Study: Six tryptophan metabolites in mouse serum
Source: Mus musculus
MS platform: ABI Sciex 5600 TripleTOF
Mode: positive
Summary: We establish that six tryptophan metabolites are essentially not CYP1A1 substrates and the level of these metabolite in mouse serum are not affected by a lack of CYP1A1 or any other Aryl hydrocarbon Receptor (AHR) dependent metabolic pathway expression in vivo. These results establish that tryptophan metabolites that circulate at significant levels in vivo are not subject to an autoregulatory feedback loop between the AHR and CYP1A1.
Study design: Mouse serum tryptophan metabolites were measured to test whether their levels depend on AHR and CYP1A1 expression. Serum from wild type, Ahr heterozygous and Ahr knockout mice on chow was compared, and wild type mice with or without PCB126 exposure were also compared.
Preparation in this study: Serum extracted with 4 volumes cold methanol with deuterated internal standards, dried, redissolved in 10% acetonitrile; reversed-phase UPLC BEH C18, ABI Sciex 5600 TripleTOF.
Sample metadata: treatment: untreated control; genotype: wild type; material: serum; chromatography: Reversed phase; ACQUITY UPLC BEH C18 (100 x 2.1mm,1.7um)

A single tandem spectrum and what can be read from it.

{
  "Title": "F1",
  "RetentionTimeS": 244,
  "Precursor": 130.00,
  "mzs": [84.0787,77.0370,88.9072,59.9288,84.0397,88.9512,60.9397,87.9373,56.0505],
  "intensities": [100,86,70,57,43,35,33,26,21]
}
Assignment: Likely inorganic or metal-containing ion. This scan alone may not settle the call.
